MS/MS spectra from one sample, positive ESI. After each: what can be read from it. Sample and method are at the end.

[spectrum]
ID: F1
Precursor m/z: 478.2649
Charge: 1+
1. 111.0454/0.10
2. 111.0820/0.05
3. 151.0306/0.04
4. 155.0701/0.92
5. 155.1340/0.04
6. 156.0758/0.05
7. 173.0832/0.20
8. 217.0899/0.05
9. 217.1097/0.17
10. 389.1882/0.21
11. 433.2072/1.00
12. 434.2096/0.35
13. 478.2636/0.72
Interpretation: Tentative composition C22H40NO10+. Another ion of the same compound would help confirm this. (p = 0.63). RT = 209 s.
Peaks: m/z 111.0454 C6H7O2+; m/z 111.0820 C7H11O+; m/z 155.0701 C8H11O3+; m/z 173.0832 C8H13O4+; m/z 217.1097 C10H17O5+; m/z 433.2072 C20H33O10+ (C2H7N lost); m/z 478.2636 C22H40NO10+ (precursor)

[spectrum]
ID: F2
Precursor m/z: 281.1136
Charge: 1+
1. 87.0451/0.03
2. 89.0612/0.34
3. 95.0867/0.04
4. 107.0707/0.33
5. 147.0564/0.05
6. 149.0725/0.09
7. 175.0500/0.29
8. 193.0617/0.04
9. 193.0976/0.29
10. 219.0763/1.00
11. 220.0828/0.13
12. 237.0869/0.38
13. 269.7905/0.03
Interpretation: Candidate ion formulas, none certain: C13H17N2O5+, score 0.72. If right, neutral C13H16N2O5, [M+H]+. If C13H17N2O5+: main product ions: 237.0869 C11H13N2O4+, 219.0763 C11H11N2O3+, 193.0976 C10H13N2O2+, 193.0617 C9H9N2O3+, 175.0500 C9H7N2O2+, 149.0725 C8H9N2O+, 147.0564 C8H7N2O+, 107.0707 C4H11O3+, 95.0867 C7H11+, 89.0612 C4H9O2+. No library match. RT = 211 s

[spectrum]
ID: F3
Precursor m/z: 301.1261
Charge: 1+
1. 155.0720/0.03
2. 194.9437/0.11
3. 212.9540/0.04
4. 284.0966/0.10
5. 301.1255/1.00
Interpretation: Tentative composition C12H22NaO7+. Another ion of the same compound would help confirm this. RT = 211 s

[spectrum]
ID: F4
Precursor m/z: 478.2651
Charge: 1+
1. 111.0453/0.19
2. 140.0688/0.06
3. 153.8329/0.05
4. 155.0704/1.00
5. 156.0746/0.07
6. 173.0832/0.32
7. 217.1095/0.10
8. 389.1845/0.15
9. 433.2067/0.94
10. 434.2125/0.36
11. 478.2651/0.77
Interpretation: Tentative composition C22H40NO10+. Another ion of the same compound would help confirm this. (p = 0.74). RT = 215 s.
Peaks: m/z 111.0453 C6H7O2+; m/z 155.0704 C8H11O3+; m/z 173.0832 C8H13O4+; m/z 217.1095 C10H17O5+; m/z 389.1845 C18H29O9+ (C4H11NO lost); m/z 433.2067 C20H33O10+ (C2H7N lost); m/z 478.2651 C22H40NO10+ (precursor)

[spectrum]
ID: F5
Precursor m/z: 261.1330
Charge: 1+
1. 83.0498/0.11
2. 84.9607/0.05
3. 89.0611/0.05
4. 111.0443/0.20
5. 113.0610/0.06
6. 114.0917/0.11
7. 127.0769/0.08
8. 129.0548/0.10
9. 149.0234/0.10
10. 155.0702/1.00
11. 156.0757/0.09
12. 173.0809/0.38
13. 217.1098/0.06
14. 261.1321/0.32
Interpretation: Probably not a sample metabolite as such: magnesium adduct ion, MgC12H19N3O2+. (p = 0.65). RT = 212 s

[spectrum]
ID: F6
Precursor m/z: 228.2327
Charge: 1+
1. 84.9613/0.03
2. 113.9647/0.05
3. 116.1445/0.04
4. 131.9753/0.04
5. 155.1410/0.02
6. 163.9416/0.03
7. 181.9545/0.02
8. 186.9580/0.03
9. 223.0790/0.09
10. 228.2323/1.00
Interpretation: Tentative composition C14H30NO+. A better scan would help confirm this. RT = 211 s

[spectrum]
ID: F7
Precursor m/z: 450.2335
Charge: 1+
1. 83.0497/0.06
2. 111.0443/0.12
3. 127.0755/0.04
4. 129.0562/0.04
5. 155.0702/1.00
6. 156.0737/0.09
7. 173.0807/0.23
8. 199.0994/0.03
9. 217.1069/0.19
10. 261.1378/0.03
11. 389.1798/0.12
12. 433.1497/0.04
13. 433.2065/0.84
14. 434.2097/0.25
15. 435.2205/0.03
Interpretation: Likely 1,4,7,14,17,20-hexaoxacyclohexacosane-8,13,21,26-tetrone, O=C1CCCCC(=O)OCCOCCOC(=O)CCCCC(=O)OCCOCCO1 (C20H32O10, [M+NH4]+). Class: Carboxylic acids and derivatives. (p = 0.74). RT = 209 s.
Peaks: m/z 83.0497 C5H7O+; m/z 111.0443 C6H7O2+; m/z 129.0562 C6H9O3+; m/z 155.0702 C8H11O3+; m/z 173.0807 C8H13O4+; m/z 217.1069 C10H17O5+; m/z 389.1798 C18H29O9+ (C2H7NO lost); m/z 433.2065 C20H33O10+ (NH3 lost)
Chance of each structure for C20H32O10 [M+NH4]+: 1,4,7,14,17,20-hexaoxacyclohexacosane-8,13,21,26-tetrone, O=C1CCCCC(=O)OCCOCCOC(=O)CCCCC(=O)OCCOCCO1: 0.74; not listed: 0.26

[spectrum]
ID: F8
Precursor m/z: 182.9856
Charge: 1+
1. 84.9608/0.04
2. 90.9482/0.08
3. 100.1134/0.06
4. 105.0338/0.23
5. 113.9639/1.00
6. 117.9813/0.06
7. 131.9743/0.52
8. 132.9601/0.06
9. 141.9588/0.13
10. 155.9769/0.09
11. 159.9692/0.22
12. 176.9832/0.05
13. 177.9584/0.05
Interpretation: Likely inorganic or metal-containing ion. (p = 0.80). RT = 214 s

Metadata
MS platform: Q Exactive
Preparation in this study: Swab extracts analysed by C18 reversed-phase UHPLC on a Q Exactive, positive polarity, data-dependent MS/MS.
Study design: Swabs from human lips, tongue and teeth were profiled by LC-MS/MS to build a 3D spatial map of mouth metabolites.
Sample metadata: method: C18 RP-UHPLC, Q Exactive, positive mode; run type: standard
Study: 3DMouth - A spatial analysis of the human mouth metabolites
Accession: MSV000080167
